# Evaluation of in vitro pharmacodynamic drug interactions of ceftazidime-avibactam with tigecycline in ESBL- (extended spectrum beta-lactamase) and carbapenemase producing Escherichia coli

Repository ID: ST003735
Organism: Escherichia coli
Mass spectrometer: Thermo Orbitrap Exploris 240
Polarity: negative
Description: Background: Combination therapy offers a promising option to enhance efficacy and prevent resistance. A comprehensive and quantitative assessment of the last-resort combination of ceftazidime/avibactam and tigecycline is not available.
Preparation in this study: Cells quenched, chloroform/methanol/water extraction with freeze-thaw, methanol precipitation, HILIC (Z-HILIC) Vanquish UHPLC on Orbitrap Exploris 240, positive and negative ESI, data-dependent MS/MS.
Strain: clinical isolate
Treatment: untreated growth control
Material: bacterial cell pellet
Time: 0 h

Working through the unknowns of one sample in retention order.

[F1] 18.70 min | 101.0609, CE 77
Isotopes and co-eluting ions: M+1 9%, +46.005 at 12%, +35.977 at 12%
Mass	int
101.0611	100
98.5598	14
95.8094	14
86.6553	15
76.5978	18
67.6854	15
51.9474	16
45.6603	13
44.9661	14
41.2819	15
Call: The ion is C5H9O2-. A better scan would help confirm this. Much of the strong signal is not assigned to this ion.

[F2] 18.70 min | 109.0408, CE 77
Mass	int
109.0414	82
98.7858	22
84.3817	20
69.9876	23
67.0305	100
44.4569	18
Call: C5H5N2O-; most likely C5H6N2O as [M-H]-. No structure assigned. Confidence 0.98.
Assigned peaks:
  67.0305 C3H3N2- (C2H2O lost)
  109.0414 C5H5N2O- (precursor)
Candidates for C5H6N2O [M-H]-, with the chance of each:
  1-Acetylimidazole, CC(=O)n1ccnc1: 0.15
  none of these: 0.85

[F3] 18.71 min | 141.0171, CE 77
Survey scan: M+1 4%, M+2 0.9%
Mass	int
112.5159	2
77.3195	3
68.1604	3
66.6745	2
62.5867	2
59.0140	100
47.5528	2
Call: Best ion formula, uncertain: C4H6NaO4-. Another ion of the same compound would help confirm this. Confidence 0.88.
Assigned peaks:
  59.0140 C2H3O2- (C2H3NaO2 lost)

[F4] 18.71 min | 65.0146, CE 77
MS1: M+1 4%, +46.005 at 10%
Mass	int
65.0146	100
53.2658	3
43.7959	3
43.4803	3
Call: The ion is C3HN2-. A better scan would help confirm this.

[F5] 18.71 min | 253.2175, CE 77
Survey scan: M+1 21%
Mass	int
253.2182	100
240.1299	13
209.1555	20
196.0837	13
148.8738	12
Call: C16H29O2-; most likely C16H30O2 as [M-H]-. No structure assigned.

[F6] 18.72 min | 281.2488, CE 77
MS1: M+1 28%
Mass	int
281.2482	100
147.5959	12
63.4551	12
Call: The ion is C18H33O2-. A better scan would help confirm this.

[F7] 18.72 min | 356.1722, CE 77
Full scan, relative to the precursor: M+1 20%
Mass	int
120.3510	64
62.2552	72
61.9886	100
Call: Best ion formula, uncertain: C17H26NO7-. A better scan would help confirm this. Much of the strong signal is not assigned to this ion.

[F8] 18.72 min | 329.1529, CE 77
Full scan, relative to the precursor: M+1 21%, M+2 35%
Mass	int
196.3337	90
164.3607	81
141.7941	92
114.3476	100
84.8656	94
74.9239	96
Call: Best ion formula, uncertain: C17H26ClO4-. A better scan would help confirm this. Much of the strong signal is not assigned to this ion.

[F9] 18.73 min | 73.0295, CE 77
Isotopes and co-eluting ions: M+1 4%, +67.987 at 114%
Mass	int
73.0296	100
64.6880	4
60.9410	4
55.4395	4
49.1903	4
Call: The ion is C3H5O2-. A better scan would help confirm this.

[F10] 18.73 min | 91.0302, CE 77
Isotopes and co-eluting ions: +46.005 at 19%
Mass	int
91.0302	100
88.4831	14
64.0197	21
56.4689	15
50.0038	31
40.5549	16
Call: C5H3N2-; most likely C5H4N2 as [M-H]-. No structure assigned. Confidence 0.98.
Assigned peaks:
  50.0038 C3N- (C2H3N lost)
  64.0197 C4H2N- (HCN lost)
  91.0302 C5H3N2- (precursor)
Candidates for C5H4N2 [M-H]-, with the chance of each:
  Pyrrole-2-carbonitrile, N#Cc1ccc[nH]1: 0.22
  1H-pyrrole-3-carbonitrile, N#Cc1cc[nH]c1: 0.07
  pent-2-enedinitrile, N#CC=CCC#N: 0.03
  none of these: 0.68

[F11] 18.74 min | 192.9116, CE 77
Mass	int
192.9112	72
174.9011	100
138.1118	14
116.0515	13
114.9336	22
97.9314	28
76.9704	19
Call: Reads as inorganic or metal-containing ion. A better scan would help confirm this. Confidence 0.78.

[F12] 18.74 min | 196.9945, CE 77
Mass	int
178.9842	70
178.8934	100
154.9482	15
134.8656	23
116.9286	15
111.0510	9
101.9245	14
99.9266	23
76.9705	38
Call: Reads as inorganic or metal-containing ion. Confidence 0.80. The spectrum may be mixed.

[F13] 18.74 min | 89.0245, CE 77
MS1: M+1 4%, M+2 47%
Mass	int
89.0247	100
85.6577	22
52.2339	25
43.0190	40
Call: The ion is C3H5O3-. A better scan would help confirm this.

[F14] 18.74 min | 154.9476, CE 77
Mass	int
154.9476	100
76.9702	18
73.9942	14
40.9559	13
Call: Best ion formula, uncertain: C2H3O4S2-. A better scan would help confirm this. The spectrum may be mixed.

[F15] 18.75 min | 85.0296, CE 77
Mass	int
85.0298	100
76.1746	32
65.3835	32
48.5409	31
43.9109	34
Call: Best ion formula, uncertain: C4H5O2-. A better scan would help confirm this. Much of the strong signal is not assigned to this ion.
